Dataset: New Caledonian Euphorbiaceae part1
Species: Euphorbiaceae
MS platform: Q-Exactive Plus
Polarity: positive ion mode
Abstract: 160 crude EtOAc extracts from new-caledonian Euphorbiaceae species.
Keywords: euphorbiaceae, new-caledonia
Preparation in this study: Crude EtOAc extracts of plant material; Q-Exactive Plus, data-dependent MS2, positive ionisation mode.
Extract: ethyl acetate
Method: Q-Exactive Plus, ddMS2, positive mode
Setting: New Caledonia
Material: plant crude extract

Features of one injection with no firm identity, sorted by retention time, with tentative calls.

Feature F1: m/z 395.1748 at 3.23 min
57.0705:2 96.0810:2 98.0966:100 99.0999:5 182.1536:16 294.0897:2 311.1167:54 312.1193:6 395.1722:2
Low-mass fragments fit 98.0966 C6H12N+.

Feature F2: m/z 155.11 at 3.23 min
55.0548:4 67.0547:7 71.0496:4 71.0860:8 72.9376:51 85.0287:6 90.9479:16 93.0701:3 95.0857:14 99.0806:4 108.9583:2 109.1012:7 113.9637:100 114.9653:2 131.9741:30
No annotation.

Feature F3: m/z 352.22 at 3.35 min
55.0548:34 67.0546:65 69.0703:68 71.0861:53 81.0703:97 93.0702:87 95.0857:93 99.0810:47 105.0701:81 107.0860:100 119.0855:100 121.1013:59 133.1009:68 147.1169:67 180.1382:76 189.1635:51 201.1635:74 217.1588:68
Low-mass fragments fit 147.1169 C11H15+, 119.0855 C9H11+, 107.0860 C8H11+, 105.0701 C8H9+, 99.0810 C6H11O+, 95.0857 C7H11+, 93.0702 C7H9+, 81.0703 C6H9+, 71.0861 C5H11+, 69.0703 C5H9+, 67.0546 C5H7+, 55.0548 C4H7+.

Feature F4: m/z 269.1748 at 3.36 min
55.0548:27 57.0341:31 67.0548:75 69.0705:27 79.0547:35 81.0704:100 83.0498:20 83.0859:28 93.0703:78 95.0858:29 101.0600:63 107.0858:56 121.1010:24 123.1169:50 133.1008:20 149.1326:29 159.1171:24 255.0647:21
Low-mass fragments fit 149.1326 C11H17+, 123.1169 C9H15+, 107.0858 C8H11+, 101.0600 C5H9O2+, 95.0858 C7H11+, 93.0703 C7H9+, 83.0859 C6H11+, 83.0498 C5H7O+, 81.0704 C6H9+, 79.0547 C6H7+, 69.0705 C5H9+, 67.0548 C5H7+.

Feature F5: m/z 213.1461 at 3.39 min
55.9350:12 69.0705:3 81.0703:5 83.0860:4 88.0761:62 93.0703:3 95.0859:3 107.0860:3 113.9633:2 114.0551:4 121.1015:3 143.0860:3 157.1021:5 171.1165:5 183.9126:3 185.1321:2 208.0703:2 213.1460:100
No confident match or formula.

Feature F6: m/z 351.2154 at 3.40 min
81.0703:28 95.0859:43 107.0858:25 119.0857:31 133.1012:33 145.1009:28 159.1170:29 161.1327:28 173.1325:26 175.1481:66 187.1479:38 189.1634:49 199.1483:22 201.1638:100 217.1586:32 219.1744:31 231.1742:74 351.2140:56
Low-mass fragments fit 173.1325 C13H17+, 161.1327 C12H17+, 159.1170 C12H15+, 145.1009 C11H13+, 119.0857 C9H11+, 107.0858 C8H11+, 95.0859 C7H11+, 81.0703 C6H9+.

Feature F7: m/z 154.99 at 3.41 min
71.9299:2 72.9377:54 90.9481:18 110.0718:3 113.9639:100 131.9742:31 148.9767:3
Likely inorganic or metal-containing ion. (p = 0.80)

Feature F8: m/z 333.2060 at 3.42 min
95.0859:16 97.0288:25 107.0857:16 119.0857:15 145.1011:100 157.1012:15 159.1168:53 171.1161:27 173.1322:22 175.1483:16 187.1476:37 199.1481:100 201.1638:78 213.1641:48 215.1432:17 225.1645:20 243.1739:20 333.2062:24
Low-mass fragments fit 173.1322 C13H17+, 159.1168 C12H15+, 157.1012 C12H13+, 145.1011 C11H13+, 119.0857 C9H11+, 107.0857 C8H11+, 97.0288 C5H5O2+, 95.0859 C7H11+.

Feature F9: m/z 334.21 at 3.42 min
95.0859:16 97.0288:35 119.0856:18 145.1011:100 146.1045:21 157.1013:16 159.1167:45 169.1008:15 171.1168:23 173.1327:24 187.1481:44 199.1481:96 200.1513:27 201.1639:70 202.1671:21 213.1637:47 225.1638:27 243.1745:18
Ion formula probably C20H29O4+. The selected precursor is its M+1 isotope peak. (p = 0.83)

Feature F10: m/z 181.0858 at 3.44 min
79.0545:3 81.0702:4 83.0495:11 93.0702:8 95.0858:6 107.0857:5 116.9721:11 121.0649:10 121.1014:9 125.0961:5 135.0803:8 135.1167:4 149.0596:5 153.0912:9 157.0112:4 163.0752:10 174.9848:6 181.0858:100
Low-mass fragments fit 153.0912 C9H13O2+, 135.0803 C9H11O+, 125.0961 C8H13O+, 121.0649 C8H9O+, 107.0857 C8H11+, 95.0858 C7H11+, 93.0702 C7H9+, 83.0495 C5H7O+, 81.0702 C6H9+, 79.0545 C6H7+.

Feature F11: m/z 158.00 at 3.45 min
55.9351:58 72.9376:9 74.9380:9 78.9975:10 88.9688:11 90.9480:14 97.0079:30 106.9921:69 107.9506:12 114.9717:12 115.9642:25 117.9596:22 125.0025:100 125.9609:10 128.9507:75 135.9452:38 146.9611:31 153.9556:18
Likely inorganic or metal-containing ion. (p = 0.80)

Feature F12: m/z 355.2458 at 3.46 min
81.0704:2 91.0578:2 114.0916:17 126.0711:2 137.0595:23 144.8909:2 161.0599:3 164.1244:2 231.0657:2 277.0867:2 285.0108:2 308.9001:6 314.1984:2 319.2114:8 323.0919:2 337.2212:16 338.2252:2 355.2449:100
Low-mass fragments fit 114.0916 C6H12NO+, 81.0704 C6H9+.

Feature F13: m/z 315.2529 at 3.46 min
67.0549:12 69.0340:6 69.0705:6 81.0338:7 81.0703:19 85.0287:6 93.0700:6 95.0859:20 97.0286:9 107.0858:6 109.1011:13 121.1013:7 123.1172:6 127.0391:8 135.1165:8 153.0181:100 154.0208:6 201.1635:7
Low-mass fragments fit 123.1172 C9H15+, 109.1011 C8H13+, 107.0858 C8H11+, 97.0286 C5H5O2+, 95.0859 C7H11+, 93.0700 C7H9+, 85.0287 C4H5O2+, 81.0703 C6H9+, 81.0338 C5H5O+, 69.0705 C5H9+, 69.0340 C4H5O+.

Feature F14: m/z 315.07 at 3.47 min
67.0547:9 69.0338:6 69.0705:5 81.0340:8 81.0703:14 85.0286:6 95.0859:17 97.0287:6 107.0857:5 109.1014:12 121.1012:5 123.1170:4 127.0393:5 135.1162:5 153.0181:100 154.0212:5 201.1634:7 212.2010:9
Low-mass fragments fit 109.1014 C8H13+, 107.0857 C8H11+, 97.0287 C5H5O2+, 95.0859 C7H11+, 85.0286 C4H5O2+, 81.0703 C6H9+, 81.0340 C5H5O+, 69.0705 C5H9+, 69.0338 C4H5O+, 67.0547 C5H7+.

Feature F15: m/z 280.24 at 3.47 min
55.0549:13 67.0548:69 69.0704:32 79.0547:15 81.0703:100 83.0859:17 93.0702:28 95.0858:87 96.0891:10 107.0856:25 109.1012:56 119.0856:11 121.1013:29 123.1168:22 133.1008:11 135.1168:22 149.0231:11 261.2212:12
Low-mass fragments fit 123.1168 C9H15+, 119.0856 C9H11+, 109.1012 C8H13+, 107.0856 C8H11+, 95.0858 C7H11+, 93.0702 C7H9+, 83.0859 C6H11+, 81.0703 C6H9+, 79.0547 C6H7+, 69.0704 C5H9+, 67.0548 C5H7+.

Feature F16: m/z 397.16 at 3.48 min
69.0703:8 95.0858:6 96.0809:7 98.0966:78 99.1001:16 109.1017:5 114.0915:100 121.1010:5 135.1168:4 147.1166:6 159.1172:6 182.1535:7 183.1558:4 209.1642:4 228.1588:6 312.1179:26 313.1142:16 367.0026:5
Low-mass fragments fit 159.1172 C12H15+, 147.1166 C11H15+, 114.0915 C6H12NO+, 109.1017 C8H13+, 98.0966 C6H12N+, 96.0809 C6H10N+, 95.0858 C7H11+, 69.0703 C5H9+.

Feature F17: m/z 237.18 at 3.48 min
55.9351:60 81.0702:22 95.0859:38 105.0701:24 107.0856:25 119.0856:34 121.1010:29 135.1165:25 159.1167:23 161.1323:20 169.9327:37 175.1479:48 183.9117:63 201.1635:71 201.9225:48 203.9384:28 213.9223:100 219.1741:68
Unassigned.

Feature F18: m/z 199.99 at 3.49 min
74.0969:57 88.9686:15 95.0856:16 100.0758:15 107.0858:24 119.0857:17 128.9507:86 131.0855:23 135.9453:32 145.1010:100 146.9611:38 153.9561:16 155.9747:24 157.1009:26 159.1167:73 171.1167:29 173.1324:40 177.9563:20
Probably not a sample metabolite as such: iron adduct ion, FeC4H13O3Cl+. This scan alone may not settle the call. (p = 0.92)

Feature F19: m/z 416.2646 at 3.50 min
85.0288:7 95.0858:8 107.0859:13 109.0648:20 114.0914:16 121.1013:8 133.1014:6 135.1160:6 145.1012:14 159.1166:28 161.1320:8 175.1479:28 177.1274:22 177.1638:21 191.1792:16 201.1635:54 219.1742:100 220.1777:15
Low-mass fragments fit 159.1166 C12H15+, 145.1012 C11H13+, 114.0914 C6H12NO+, 109.0648 C7H9O+, 107.0859 C8H11+, 95.0858 C7H11+, 85.0288 C4H5O2+.

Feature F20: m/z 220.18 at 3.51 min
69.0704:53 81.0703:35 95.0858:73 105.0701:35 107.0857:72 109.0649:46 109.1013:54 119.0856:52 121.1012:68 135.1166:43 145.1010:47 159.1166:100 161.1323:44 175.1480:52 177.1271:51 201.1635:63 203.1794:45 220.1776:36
Low-mass fragments fit 161.1323 C12H17+, 159.1166 C12H15+, 145.1010 C11H13+, 119.0856 C9H11+, 109.1013 C8H13+, 107.0857 C8H11+, 105.0701 C8H9+, 95.0858 C7H11+, 81.0703 C6H9+, 69.0704 C5H9+.

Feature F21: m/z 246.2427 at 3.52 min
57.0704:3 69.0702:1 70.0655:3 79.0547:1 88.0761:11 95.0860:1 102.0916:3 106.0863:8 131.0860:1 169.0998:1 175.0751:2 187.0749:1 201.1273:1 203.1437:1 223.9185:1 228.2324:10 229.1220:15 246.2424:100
Low-mass fragments fit 106.0863 C4H12NO2+, 102.0916 C5H12NO+, 88.0761 C4H10NO+, 57.0704 C4H9+.

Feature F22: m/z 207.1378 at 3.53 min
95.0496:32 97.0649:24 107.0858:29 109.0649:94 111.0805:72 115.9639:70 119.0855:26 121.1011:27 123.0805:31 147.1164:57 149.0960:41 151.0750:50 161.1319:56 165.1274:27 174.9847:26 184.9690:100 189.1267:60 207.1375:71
Low-mass fragments fit 165.1274 C11H17O+, 149.0960 C10H13O+, 123.0805 C8H11O+, 119.0855 C9H11+, 111.0805 C7H11O+, 109.0649 C7H9O+, 107.0858 C8H11+, 97.0649 C6H9O+, 95.0496 C6H7O+.

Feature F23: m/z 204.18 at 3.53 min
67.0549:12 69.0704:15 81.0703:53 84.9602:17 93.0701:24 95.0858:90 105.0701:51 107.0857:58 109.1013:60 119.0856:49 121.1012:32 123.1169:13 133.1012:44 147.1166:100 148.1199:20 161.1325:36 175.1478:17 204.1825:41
Unassigned.

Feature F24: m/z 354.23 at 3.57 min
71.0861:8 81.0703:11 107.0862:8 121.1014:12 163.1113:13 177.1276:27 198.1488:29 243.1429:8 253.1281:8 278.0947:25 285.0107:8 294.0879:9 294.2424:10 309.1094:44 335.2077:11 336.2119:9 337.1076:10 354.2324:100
Low-mass fragments fit 81.0703 C6H9+, 71.0861 C5H11+.

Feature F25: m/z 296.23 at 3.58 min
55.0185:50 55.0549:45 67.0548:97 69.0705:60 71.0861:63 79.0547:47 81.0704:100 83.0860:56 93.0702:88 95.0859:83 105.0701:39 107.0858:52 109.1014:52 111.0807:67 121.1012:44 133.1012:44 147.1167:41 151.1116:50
Tentatively the lipid FA 18:3;O (C18H30O3, [M+H]+). The selected precursor is its M+1 isotope peak. (p = 0.52)
